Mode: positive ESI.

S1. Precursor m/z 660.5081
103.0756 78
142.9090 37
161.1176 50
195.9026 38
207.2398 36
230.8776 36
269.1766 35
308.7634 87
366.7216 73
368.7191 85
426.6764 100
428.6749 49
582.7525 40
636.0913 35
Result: Reads as inorganic or metal-containing ion. Elutes at 2.1 min. Collision energy 23.

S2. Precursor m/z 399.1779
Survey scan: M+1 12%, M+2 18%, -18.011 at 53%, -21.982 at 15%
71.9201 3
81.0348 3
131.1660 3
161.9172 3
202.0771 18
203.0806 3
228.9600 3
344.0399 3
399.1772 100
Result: Ion formula probably C21H28NaO6+. This scan alone may not settle the call. Elutes at 2.1 min. Collision energy 23.

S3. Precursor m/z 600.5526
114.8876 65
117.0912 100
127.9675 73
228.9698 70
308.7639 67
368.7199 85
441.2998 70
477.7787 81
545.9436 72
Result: Reads as inorganic or metal-containing ion. Elutes at 2.1 min. Collision energy 23.

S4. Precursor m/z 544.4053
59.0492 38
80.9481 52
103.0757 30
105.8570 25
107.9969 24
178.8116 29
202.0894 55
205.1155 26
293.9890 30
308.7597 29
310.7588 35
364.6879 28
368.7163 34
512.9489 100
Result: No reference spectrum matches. No formula scored well. The spectrum may be mixed. Elutes at 2.1 min. Collision energy 23.

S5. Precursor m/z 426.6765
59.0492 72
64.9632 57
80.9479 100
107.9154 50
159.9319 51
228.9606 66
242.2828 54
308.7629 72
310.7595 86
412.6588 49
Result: Reads as inorganic or metal-containing ion. The spectrum may be mixed. Elutes at 2.1 min. Collision energy 23.

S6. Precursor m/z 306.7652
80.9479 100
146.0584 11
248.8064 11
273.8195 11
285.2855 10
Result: Reads as inorganic or metal-containing ion. Elutes at 2.1 min. Collision energy 23.

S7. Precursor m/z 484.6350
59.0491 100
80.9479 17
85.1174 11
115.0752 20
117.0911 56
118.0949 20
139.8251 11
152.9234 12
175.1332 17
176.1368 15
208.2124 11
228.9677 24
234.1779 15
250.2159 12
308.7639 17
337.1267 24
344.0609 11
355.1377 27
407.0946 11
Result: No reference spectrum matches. No formula scored well. The spectrum may be mixed. Elutes at 2.2 min. Collision energy 23.

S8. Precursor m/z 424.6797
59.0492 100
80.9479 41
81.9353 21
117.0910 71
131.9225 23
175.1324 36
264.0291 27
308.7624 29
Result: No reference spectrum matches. No formula scored well. The spectrum may be mixed. Elutes at 2.2 min. Collision energy 23.

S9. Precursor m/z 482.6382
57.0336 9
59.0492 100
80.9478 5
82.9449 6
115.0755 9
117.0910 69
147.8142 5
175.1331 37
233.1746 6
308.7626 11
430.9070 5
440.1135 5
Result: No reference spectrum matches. No formula scored well. Elutes at 2.2 min. Collision energy 23.

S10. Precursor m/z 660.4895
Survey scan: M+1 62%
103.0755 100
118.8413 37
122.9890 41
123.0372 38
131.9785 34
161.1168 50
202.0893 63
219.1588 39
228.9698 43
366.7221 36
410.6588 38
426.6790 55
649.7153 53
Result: The ion is C32H70NO12+. This scan alone may not settle the call. Some main peaks are unassigned, so the spectrum may be mixed. Elutes at 2.2 min. Collision energy 23.

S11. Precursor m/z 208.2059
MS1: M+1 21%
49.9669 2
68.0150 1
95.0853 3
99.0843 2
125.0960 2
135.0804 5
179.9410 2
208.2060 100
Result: The ion is C14H26N+. This scan alone may not settle the call. Elutes at 2.2 min. Collision energy 23.

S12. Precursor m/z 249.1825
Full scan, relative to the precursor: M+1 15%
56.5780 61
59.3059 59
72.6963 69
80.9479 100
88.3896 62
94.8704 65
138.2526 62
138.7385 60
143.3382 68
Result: Ion formula probably C14H26NaO2+. Possibly formed in the source. Some main peaks are unassigned, so the spectrum may be mixed. Elutes at 2.3 min. Collision energy 23.

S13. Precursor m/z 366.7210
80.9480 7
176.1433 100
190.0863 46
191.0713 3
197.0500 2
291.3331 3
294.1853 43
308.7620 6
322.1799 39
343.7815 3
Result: Reads as inorganic or metal-containing ion. This scan alone may not settle the call. The spectrum may be mixed. Elutes at 2.3 min. Collision energy 23.

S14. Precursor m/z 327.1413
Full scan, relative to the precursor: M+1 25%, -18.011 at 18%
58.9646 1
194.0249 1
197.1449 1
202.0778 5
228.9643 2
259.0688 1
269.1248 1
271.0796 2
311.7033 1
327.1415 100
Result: Ion formula probably C14H24NaO7+. This scan alone may not settle the call. Elutes at 2.3 min. Collision energy 23.

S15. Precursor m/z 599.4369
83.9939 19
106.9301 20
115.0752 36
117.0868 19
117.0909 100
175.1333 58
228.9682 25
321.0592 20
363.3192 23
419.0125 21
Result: Main product ions: 175.1333 C9H19O3+, 117.0909 C6H13O2+, 115.0752 C6H11O2+. [M+H]+ of C30H62O11, probably PPG (10), CC(O)COC(C)COC(C)COC(C)COC(C)COC(C)COC(C)COC(C)COC(C)COC(C)CO. The spectrum may be mixed. Elutes at 2.4 min. Collision energy 23.
Ranked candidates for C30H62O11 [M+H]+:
  PPG (10), CC(O)COC(C)COC(C)COC(C)COC(C)COC(C)COC(C)COC(C)COC(C)COC(C)CO 77%
  other 23%

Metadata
Species: Homo sapiens
Acquired on: Thermo Orbitrap Exploris 240
Study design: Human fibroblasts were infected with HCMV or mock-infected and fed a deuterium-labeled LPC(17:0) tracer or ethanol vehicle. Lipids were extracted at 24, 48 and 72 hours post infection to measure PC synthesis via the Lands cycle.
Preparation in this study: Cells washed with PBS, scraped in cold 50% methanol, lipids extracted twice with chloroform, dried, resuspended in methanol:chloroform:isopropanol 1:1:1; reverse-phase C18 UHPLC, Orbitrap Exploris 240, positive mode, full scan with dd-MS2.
Treatment: HCMV infection (TB40/E-GFP)
Strain: HFF-hTERT fibroblasts
Material: cultured fibroblast cells
Time: 24 hours post infection
Study: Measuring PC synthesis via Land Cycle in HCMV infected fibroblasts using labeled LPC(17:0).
